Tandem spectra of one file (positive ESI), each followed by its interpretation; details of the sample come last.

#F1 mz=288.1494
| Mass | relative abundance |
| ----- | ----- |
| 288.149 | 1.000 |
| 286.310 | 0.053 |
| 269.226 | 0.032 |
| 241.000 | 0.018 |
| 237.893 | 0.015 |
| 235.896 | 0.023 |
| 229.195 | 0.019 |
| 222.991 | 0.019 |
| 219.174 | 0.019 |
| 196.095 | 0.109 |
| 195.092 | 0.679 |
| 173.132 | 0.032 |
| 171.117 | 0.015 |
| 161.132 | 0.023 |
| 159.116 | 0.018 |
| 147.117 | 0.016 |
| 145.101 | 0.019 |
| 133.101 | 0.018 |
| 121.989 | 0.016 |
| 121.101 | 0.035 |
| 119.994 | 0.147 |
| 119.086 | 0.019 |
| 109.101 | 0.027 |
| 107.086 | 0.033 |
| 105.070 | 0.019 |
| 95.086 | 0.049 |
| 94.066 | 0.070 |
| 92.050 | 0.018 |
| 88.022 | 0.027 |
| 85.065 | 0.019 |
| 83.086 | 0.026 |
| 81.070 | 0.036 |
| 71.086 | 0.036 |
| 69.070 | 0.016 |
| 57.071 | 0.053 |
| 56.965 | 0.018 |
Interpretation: Assigned ions: 195.092 C13H11N2+, 94.066 C6H8N+. Tentatively Triphenylguanidine, c1ccc(N=C(Nc2ccccc2)Nc2ccccc2)cc1 or a related isomer (C19H17N3, [M+H]+). RT = 3182 s.
Ranked candidates for C19H17N3 [M+H]+: Triphenylguanidine, c1ccc(N=C(Nc2ccccc2)Nc2ccccc2)cc1 (0.12); C.I. Basic Red 9, N=C1C=CC(=C(c2ccc(N)cc2)c2ccc(N)cc2)C=C1 (0.06); none of these (0.82)

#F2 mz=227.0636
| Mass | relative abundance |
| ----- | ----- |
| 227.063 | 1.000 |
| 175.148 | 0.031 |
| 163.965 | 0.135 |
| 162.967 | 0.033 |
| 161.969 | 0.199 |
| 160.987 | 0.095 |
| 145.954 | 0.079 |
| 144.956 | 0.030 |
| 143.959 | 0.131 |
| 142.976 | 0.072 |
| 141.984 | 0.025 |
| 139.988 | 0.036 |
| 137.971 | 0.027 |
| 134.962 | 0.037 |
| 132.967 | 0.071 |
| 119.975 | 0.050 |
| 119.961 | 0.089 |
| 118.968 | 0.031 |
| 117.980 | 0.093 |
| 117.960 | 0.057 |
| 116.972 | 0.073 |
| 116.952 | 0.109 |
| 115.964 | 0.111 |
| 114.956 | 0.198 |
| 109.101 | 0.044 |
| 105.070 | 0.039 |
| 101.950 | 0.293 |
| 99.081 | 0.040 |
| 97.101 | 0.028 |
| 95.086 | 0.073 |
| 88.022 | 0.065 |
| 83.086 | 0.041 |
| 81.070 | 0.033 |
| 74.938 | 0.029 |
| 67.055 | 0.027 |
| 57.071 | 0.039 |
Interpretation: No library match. No confident formula. RT = 3183 s

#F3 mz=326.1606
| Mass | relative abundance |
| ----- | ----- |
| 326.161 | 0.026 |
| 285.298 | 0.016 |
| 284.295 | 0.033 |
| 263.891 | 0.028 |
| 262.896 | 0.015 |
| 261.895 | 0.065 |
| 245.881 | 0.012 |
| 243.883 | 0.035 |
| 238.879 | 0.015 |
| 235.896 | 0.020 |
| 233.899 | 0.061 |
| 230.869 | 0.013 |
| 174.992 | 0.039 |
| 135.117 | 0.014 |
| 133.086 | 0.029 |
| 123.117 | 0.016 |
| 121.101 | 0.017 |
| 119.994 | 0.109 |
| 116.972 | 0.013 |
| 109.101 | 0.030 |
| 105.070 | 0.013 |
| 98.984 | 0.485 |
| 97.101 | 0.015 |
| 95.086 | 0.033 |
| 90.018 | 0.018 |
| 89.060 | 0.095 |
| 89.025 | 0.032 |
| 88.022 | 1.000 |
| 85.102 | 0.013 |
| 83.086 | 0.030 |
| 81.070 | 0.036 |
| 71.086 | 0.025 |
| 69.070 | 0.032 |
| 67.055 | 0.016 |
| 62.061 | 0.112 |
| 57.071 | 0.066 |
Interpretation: Fragment formulas: 119.994 C3H6NS2+, 88.022 C3H6NS+, 62.061 C2H8NO+, 57.071 C4H9+. Tentatively CN(C)C(=S)Sc1cc(C(C)(C)C)c(O)c(C(C)(C)C)c1 or a related isomer (C17H27NOS2, [M+H]+). RT = 3183 s.
Ranked candidates for C17H27NOS2 [M+H]+: CN(C)C(=S)Sc1cc(C(C)(C)C)c(O)c(C(C)(C)C)c1 (0.29); none of these (0.71)

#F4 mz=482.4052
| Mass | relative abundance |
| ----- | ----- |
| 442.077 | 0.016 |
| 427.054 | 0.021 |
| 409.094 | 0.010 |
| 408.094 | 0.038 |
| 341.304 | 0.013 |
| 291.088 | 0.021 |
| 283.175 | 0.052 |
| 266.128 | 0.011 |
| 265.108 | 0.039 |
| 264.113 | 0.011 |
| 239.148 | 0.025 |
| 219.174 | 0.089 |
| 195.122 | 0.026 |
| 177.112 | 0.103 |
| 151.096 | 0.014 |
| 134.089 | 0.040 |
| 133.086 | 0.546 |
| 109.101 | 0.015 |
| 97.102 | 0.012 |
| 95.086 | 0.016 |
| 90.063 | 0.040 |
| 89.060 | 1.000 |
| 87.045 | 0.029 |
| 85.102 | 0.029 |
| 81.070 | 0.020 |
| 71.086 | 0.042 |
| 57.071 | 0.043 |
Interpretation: Assigned ions: 283.175 C12H27O7+, 219.174 C15H23O+. C25H56NO7+; most likely C25H52O7 as [M+NH4]+. No structure assigned. RT = 3186 s.
Ranked candidates for C25H52O7 [M+NH4]+: CCCCCCCCCCCCCOCCOCCOCCOCCOCCOCCO (0.14); CCCCCCCCCCCC(C)OCCOCCOCCOCCOCCOCCO (in silico) (0.08); none of these (0.78)

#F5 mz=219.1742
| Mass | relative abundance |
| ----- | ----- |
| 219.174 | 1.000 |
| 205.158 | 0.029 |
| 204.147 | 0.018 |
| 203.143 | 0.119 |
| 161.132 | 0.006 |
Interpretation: C15H23O+; most likely C15H22O as [M+H]+. No structure assigned. RT = 3186 s.
Ranked candidates for C15H22O [M+H]+: CC(C)C1=CC(C)(C)CC2C1=CC(=O)C2C (in silico) (0.10); 2,2,3,4,5,6,7-heptamethyl-4H-1-benzofuran, CC1=C2OC(C)(C)C(C)=C2C(C)C(C)=C1C (0.10); none of these (0.80)

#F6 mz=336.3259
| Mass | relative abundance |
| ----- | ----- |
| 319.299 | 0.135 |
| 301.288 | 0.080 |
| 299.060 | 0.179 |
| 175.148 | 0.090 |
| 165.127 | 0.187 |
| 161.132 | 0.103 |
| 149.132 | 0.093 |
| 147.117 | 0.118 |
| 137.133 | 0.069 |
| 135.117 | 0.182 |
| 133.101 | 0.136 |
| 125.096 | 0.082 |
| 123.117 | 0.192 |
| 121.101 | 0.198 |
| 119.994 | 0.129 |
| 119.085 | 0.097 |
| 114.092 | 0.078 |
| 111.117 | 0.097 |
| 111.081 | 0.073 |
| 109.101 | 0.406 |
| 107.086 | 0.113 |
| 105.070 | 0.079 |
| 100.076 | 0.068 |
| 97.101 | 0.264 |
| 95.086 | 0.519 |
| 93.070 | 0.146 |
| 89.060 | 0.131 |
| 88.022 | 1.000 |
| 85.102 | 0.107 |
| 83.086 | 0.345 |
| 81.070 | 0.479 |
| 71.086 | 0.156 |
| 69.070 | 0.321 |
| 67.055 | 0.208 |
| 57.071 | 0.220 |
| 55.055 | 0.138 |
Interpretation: Fragment formulas: 109.101 C8H13+, 95.086 C7H11+, 81.070 C6H9+. The ion is C22H42NO+. RT = 3187 s

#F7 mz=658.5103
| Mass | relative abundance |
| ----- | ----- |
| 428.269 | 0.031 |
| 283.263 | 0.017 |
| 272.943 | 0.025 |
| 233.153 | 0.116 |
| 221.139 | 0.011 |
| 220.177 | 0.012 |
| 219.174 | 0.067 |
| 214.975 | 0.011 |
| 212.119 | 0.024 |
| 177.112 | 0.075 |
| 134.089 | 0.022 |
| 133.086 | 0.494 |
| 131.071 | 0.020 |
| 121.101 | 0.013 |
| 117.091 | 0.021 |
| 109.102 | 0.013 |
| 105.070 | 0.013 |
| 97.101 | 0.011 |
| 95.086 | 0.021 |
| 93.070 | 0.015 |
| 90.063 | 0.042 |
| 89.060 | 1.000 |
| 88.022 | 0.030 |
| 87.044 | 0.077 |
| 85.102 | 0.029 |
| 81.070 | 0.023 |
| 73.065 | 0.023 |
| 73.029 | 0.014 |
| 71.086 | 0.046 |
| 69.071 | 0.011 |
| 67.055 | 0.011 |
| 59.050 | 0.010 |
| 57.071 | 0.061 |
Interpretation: Peaks explained: 233.153 C15H21O2+, 133.086 C6H13O3+, 89.060 C4H9O2+, 87.044 C4H7O2+. C33H72NO11+; most likely C33H68O11 as [M+NH4]+. No structure assigned. Class: Organooxygen compounds. RT = 3187 s.
Ranked candidates for C33H68O11 [M+NH4]+: C13-Alcohol-10-ethoxylate, CCCCCCCCCCCCCOCCOCCOCCOCCOCCOCCOCCOCCOCCOCCO (0.11); CCCCCCCCCCCC(C)OCCOCCOCCOCCOCCOCCOCCOCCOCCOCCO (0.11); CC(C)CCCCCCCCCCOCCOCCOCCOCCOCCOCCOCCOCCOCCOCCO (0.05); none of these (0.73)

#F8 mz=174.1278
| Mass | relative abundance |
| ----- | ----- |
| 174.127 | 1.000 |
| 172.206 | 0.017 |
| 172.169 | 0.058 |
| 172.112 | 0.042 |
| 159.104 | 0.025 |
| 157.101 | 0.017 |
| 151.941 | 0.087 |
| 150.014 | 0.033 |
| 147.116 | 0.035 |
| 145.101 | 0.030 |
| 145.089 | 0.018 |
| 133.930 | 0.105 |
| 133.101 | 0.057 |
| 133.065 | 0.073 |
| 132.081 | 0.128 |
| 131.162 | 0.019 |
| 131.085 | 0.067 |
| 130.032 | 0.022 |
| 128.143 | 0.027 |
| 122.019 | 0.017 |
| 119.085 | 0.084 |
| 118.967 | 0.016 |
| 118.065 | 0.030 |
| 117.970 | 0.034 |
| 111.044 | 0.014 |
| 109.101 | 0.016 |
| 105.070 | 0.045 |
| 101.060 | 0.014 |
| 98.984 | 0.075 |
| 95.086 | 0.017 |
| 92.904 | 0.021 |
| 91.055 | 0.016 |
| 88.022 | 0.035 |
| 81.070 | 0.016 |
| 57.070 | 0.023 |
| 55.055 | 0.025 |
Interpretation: Best ion formula, uncertain: C12H16N+. RT = 3188 s

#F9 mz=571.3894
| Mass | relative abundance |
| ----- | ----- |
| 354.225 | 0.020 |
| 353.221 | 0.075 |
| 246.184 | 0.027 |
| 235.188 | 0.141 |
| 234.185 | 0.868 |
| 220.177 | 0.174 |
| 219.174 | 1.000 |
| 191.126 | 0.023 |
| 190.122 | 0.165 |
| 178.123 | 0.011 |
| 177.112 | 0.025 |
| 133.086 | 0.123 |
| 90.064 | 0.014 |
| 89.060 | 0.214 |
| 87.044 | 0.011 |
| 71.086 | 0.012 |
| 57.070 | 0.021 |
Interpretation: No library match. No confident formula. Low-mass fragments fit 133.086 C6H13O3+, 89.060 C4H9O2+. Often a marker: 89.060 (polyethylene glycol unit); isomers are possible. RT = 3188 s

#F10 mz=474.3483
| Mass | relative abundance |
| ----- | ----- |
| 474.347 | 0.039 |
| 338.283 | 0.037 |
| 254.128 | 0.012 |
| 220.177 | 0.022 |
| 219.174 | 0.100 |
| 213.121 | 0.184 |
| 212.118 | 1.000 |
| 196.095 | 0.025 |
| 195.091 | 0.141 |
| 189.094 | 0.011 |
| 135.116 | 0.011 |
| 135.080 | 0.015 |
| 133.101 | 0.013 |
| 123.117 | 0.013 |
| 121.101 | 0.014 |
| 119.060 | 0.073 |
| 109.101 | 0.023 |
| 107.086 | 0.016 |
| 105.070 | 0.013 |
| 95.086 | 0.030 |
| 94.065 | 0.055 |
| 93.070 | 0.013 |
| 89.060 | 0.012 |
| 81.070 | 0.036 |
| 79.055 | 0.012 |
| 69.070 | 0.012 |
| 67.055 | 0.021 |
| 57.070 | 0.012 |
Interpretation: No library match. No confident formula. Low-mass fragments fit 119.060 C7H7N2+, 94.065 C6H8N+. RT = 3189 s

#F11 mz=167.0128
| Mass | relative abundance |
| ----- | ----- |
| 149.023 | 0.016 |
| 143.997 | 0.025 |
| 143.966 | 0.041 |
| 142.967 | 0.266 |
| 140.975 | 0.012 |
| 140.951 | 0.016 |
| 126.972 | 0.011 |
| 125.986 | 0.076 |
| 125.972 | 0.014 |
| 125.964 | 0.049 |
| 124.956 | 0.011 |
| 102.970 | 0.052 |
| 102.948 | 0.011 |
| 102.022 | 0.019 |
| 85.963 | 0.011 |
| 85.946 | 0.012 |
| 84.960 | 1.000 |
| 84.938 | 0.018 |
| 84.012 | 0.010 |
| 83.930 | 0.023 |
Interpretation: Likely inorganic or metal-containing ion. RT = 3190 s

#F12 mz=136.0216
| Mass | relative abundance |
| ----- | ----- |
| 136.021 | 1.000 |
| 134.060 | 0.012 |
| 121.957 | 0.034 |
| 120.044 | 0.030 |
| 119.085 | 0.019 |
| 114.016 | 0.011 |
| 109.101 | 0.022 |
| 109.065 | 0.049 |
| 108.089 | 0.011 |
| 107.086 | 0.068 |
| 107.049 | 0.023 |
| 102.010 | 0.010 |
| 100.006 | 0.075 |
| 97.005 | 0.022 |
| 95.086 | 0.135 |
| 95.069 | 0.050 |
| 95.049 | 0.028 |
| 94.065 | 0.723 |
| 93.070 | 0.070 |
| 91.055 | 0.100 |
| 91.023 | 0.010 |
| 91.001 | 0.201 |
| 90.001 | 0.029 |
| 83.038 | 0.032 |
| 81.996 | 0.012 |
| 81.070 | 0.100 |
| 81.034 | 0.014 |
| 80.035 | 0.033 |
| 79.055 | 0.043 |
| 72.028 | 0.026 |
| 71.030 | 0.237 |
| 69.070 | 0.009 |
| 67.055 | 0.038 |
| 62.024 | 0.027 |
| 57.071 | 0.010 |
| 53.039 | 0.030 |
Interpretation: Best ion formula, uncertain: C7H6NS+. This spectrum alone may not be enough to confirm it. Some main peaks are unassigned, so the spectrum may be mixed. RT = 3190 s

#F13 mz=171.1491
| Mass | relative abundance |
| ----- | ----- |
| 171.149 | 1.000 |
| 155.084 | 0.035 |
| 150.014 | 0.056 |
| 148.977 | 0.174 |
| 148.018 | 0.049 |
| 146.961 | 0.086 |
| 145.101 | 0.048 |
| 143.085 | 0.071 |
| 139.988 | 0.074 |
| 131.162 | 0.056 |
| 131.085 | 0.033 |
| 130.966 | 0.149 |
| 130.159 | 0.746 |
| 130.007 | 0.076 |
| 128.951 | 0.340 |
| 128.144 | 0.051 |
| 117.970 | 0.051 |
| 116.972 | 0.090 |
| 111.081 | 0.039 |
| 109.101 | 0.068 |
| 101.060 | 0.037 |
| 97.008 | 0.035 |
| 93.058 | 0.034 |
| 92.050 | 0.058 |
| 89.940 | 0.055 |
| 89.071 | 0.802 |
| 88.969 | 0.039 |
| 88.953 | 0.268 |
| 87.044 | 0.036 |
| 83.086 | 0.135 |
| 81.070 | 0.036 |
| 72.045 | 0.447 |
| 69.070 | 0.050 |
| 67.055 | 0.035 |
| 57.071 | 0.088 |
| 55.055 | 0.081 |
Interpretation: Assigned ions: 89.071 C3H9N2O+, 72.045 C3H6NO+. C9H19N2O+; most likely C9H18N2O as [M+H]+. No structure assigned. RT = 3191 s

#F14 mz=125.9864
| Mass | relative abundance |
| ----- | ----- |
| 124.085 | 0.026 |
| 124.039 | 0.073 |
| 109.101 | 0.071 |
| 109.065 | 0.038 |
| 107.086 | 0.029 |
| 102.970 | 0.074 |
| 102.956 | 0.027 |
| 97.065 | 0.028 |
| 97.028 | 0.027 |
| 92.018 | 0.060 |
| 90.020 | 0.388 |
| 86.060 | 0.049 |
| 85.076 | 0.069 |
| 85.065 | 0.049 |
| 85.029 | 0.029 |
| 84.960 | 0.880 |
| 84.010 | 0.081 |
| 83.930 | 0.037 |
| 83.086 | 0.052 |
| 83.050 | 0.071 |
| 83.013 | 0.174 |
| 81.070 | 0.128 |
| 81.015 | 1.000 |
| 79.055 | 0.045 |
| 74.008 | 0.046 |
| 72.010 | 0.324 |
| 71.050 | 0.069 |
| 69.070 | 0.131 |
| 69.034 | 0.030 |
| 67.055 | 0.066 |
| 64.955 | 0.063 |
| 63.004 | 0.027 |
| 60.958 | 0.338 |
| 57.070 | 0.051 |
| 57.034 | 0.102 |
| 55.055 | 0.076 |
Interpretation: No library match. No confident formula. RT = 3191 s

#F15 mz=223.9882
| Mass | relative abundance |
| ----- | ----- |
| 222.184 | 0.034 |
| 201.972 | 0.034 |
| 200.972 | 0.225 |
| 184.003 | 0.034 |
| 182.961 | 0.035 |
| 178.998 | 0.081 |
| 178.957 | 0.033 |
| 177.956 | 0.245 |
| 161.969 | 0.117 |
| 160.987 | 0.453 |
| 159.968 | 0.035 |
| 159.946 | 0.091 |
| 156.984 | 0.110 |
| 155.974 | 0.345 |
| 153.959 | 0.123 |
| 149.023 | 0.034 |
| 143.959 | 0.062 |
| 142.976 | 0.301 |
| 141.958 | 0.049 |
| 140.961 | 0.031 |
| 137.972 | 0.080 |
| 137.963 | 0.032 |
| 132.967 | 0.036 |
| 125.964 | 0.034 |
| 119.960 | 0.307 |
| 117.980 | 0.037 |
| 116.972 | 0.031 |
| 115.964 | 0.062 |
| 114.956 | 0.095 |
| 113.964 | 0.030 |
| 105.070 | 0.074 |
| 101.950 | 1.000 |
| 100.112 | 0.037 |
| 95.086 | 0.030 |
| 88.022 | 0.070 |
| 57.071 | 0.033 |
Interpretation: Likely inorganic or metal-containing ion. RT = 3192 s

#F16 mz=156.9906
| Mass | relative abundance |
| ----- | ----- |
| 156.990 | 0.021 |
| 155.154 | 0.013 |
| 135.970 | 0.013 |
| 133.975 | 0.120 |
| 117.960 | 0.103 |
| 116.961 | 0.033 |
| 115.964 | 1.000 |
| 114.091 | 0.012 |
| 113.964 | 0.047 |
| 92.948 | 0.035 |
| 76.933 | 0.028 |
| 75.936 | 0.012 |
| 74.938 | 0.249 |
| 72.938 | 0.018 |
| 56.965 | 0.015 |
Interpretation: Likely inorganic or metal-containing ion. RT = 3192 s

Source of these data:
Organism or sample type: Nelumbo nucifera
MS platform: Q Exactive
Study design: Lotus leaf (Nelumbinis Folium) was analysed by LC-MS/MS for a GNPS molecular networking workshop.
Material: leaf
Method: Q Exactive
Title: Workshop molecular network
Tags: Lotus leaf (Nelumbinis Folium), GNPS
